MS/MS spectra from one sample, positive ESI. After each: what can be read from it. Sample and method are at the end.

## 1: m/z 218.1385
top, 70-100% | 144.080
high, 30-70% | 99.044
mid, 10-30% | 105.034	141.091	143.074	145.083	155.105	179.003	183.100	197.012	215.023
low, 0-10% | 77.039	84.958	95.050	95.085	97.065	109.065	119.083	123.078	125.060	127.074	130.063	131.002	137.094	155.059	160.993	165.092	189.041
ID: C10H20NO4+; most likely C10H16O4 as [M+NH4]+. No structure assigned. RT = 1.5 min

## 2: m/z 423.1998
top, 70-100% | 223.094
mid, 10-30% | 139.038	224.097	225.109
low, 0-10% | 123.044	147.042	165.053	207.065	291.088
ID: Best ion formula, uncertain: C20H32NaO8+. Likely class: Macrolides and analogues. Estimated probability 0.86. RT = 1.7 min.
Peaks: 225.109 = C10H18NaO4+; 207.065 = C11H11O4+; 139.038 = C7H7O3+; 123.044 = C7H7O2+

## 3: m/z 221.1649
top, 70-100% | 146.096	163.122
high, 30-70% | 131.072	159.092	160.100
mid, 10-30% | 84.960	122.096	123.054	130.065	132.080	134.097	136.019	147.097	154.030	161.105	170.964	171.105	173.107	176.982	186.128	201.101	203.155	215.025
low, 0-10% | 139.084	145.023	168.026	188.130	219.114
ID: C13H21N2O+; most likely C13H20N2O as [M+H]+. No structure assigned. Estimated probability 0.79. RT = 2.0 min.
Peaks: 203.155 = C13H19N2+ (loss of H2O); 186.128 = C13H16N+ (loss of H2O + NH3); 173.107 = C11H13N2+ (loss of C2H8O); 163.122 = C10H15N2+ (loss of C3H6O); 159.092 = C10H11N2+ (loss of C3H10O); 146.096 = C10H12N+ (loss of C3H9NO); 139.084 = C7H11N2O+ (loss of C6H10); 134.097 = C9H12N+ (loss of C4H9NO); 132.080 = C9H10N+ (loss of C4H11NO); 123.054 = C6H7N2O+ (loss of C7H14); 122.096 = C8H12N+ (loss of C5H9NO)

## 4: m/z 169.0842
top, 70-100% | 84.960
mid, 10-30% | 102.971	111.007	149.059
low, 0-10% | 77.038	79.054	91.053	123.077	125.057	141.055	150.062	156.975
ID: Best ion formula, uncertain: C9H13O3+. Much of the strong signal is not assigned to this ion. RT = 2.2 min

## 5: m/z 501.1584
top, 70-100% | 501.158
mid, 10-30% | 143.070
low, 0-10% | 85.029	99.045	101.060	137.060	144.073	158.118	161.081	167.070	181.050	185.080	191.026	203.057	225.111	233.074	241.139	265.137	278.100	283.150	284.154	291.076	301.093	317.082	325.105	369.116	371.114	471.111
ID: [M+Na]+ of C20H30O13; a weak lead is Kelampayoside A, COc1cc(OC2OC(COC3OCC(O)(CO)C3O)C(O)C(O)C2O)cc(OC)c1OC or something close to it. This scan alone may not settle the call. Estimated probability 0.60. RT = 2.3 min.
Peaks: 501.158 = C20H30NaO13+ precursor; 471.111 = C18H24NaO13+ (loss of C2H6); 301.093 = C13H17O8+; 241.139 = C11H22NaO4+; 181.050 = C9H9O4+; 167.070 = C9H11O3+; 161.081 = C7H13O4+; 143.070 = C7H11O3+; 137.060 = C8H9O2+; 101.060 = C5H9O2+; 99.045 = C5H7O2+; 85.029 = C4H5O2+

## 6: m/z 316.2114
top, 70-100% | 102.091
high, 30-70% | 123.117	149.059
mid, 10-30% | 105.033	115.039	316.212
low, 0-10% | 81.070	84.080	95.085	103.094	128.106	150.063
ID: C16H30NO5+; most likely C16H29NO5 as [M+H]+. No structure assigned. Likely class: Fatty Acyls. Estimated probability 0.89. RT = 2.3 min.
Possible structures for C16H29NO5 [M+H]+ (probability): 0.21 COC(=O)CCC(=O)OCCN1C(C)(C)CC(O)CC1(C)C; 0.06 COC(=O)CCC(=O)OC1CC(C)(C)N(CCO)C(C)(C)C1 (in silico); 0.73 none of these
Peaks: 316.212 = C16H30NO5+ precursor; 149.059 = C9H9O2+; 128.106 = C7H14NO+; 123.117 = C9H15+; 115.039 = C5H7O3+; 105.033 = C7H5O+; 102.091 = C5H12NO+; 95.085 = C7H11+; 84.080 = C5H10N+; 81.070 = C6H9+

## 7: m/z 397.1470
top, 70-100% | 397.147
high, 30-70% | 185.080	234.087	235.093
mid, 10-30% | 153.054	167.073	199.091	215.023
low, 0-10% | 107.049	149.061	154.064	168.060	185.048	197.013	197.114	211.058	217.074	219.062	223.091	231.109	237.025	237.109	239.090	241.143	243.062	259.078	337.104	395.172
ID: C17H26NaO9+; most likely C17H26O9 as [M+Na]+. No structure assigned. This scan alone may not settle the call. Estimated probability 0.92. RT = 2.5 min.
Possible structures for C17H26O9 [M+Na]+ (probability): 0.17 Dihydrosyringin, COc1cc(CCCO)cc(OC)c1OC1OC(CO)C(O)C(O)C1O; 0.83 none of these
Peaks: 397.147 = C17H26NaO9+ precursor; 243.062 = C14H11O4+; 241.143 = C13H21O4+; 237.025 = C7H9O9+; 235.093 = C11H16NaO4+; 223.091 = C10H16NaO4+; 219.062 = C10H12NaO4+; 199.091 = C8H16NaO4+; 197.114 = C9H18NaO3+; 153.054 = C8H9O3+; 149.061 = C9H9O2+; 107.049 = C7H7O+

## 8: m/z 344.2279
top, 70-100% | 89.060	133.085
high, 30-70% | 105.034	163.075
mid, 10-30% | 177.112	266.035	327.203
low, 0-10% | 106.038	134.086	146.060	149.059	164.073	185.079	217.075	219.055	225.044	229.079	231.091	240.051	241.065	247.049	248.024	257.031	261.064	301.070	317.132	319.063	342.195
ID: Likely heptaethylene glycol, OCCOCCOCCOCCOCCOCCOCCO (C14H30O8, [M+NH4]+). Likely class: Organooxygen compounds. Estimated probability 0.83. RT = 2.6 min.
Possible structures for C14H30O8 [M+NH4]+ (probability): 0.83 heptaethylene glycol, OCCOCCOCCOCCOCCOCCOCCO; 0.17 none of these
Peaks: 327.203 = C14H31O8+ (loss of NH3); 185.079 = C9H13O4+; 177.112 = C8H17O4+ (piece *CCOCCOCCOCCO); 163.075 = C10H11O2+; 149.059 = C9H9O2+; 133.085 = C6H13O3+ (piece *CCOCCOCCO); 105.034 = C7H5O+; 89.060 = C4H9O2+ (piece *CCOCCO)

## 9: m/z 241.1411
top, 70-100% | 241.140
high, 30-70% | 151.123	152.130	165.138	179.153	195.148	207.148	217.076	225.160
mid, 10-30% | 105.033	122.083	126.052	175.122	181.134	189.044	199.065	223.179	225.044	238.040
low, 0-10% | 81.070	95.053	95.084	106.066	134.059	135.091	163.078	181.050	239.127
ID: Losses from the precursor: C6H10O4 to 95.084. Small ions: 151.123 C9H15N2+. RT = 2.6 min

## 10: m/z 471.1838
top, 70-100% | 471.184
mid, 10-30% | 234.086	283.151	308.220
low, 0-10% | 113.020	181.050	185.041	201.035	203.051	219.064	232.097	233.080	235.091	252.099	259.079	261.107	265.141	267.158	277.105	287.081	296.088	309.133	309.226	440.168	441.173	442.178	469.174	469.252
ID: C20H32NaO11+; most likely C20H32O11 as [M+Na]+. No structure assigned. This scan alone may not settle the call. Estimated probability 0.86. RT = 2.8 min.
Possible structures for C20H32O11 [M+Na]+ (probability): 0.10 COc1cc(CCCO)cc(OC)c1OC(CO)COC1OC(CO)C(O)C(O)C1O (in silico); 0.03 COc1cc(OC(CO)COC2OC(CO)C(O)C(O)C2O)c(OC)cc1CCCO; 0.87 none of these
Peaks: 471.184 = C20H32NaO11+ precursor; 441.173 = C19H30NaO10+ (loss of CH2O); 277.105 = C13H18NaO5+; 261.107 = C13H18NaO4+; 201.035 = C6H10NaO6+; 185.041 = C6H10NaO5+; 181.050 = C9H9O4+; 113.020 = C3H6NaO3+

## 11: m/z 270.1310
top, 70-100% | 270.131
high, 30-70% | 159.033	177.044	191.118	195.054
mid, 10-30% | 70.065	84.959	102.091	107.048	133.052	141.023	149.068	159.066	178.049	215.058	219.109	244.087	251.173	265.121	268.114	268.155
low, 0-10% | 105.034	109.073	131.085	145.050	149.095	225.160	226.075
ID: Best ion formula, uncertain: C13H20NO5+. This scan alone may not settle the call. RT = 2.9 min

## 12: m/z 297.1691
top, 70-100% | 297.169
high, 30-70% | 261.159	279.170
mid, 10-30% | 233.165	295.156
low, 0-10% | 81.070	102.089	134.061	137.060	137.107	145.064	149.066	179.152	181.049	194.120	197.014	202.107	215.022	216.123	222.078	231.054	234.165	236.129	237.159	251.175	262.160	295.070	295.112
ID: Small ions: 81.070 C6H9+. RT = 2.9 min

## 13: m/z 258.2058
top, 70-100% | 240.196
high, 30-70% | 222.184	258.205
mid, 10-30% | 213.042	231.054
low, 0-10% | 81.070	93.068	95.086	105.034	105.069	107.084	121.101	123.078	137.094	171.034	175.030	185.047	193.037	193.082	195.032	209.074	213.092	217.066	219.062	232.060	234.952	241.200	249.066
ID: C14H28NO3+; most likely C14H27NO3 as [M+H]+. No structure assigned. Estimated probability 0.79. RT = 3.0 min.
Peaks: 258.205 = C14H28NO3+ precursor; 240.196 = C14H26NO2+ (loss of H2O); 222.184 = C14H24NO+ (loss of 2 H2O); 121.101 = C9H13+; 105.069 = C8H9+; 105.034 = C7H5O+; 95.086 = C7H11+; 93.068 = C7H9+; 81.070 = C6H9+

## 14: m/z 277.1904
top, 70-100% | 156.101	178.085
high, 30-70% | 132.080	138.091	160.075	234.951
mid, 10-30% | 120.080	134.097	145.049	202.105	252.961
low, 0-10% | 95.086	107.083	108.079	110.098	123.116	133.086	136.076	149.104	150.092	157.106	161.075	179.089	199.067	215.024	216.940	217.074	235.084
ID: Small ions: 110.098 C7H12N+, 95.086 C7H11+. RT = 3.0 min

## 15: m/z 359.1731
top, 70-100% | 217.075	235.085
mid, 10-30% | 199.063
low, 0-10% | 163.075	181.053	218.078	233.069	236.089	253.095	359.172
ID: Candidate ion formulas, none certain: C18H23N4O4+, score 0.13. RT = 3.0 min

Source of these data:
Species: Homo sapiens
Mass spectrometer: impact
This injection: material: Stool; method: C18 RP-UHPLC, positive mode, Bruker Maxis Impact
Project: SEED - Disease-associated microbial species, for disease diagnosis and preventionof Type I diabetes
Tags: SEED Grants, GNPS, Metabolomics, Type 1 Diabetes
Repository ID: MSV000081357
